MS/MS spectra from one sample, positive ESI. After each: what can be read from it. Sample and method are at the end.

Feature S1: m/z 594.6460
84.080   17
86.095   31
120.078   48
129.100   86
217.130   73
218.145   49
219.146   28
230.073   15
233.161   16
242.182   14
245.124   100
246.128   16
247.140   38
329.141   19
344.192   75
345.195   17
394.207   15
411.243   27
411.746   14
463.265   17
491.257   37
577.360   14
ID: Fragments with one fitting formula: 86.095 C5H12N+, 84.080 C5H10N+. No confident formula. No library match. Retention time: 250 s.

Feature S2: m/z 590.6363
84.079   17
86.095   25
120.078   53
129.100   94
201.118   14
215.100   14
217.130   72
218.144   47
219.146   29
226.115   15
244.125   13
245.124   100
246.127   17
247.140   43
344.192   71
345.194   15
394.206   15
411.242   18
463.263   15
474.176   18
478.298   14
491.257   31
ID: Fragments with one fitting formula: 86.095 C5H12N+, 84.079 C5H10N+. No confident formula. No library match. Retention time: 253 s.

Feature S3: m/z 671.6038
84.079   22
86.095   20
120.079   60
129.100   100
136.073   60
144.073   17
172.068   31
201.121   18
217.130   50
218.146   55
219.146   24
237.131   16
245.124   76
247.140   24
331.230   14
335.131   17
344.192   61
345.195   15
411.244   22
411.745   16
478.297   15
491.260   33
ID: Fragments with one fitting formula: 86.095 C5H12N+, 84.079 C5H10N+. No confident formula. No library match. Retention time: 253 s.

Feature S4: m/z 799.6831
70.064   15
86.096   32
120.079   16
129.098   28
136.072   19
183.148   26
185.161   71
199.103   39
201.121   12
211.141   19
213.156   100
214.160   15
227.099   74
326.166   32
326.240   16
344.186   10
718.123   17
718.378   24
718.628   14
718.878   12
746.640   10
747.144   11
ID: Fragments with one fitting formula: 86.096 C5H12N+, 70.064 C4H8N+. No confident formula. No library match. Retention time: 254 s.

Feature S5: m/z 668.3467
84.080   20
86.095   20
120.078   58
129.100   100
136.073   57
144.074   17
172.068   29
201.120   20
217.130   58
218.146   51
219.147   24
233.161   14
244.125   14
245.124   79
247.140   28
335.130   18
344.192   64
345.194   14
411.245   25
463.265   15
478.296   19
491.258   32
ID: Fragments with one fitting formula: 86.095 C5H12N+, 84.080 C5H10N+. No confident formula. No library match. Retention time: 254 s.

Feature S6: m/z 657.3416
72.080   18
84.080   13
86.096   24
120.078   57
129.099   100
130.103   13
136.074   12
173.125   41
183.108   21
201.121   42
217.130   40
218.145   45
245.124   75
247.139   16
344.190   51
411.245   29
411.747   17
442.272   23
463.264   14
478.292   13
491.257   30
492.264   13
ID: Fragments with one fitting formula: 86.096 C5H12N+, 84.080 C5H10N+, 72.080 C4H10N+. No confident formula. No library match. Retention time: 255 s.

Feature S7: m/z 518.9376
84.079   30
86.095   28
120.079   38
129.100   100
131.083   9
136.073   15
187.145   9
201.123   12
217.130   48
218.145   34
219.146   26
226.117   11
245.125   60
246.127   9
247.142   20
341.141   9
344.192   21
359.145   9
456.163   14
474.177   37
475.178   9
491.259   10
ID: Fragments with one fitting formula: 86.095 C5H12N+, 84.079 C5H10N+. No confident formula. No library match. Retention time: 256 s.

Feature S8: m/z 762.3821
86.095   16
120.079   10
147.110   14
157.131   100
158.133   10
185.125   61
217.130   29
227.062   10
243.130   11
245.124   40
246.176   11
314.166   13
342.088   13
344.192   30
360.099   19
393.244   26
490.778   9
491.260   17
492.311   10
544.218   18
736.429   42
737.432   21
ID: Fragments with one fitting formula: 86.095 C5H12N+. No confident formula. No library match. Retention time: 257 s.

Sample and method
Organism or sample type: Solanum tuberosum
Acquired on: maXis
Preparation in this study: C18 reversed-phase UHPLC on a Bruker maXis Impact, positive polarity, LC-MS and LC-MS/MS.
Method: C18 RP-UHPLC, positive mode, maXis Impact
Title: Food potato 2018
Keywords: Food, potato
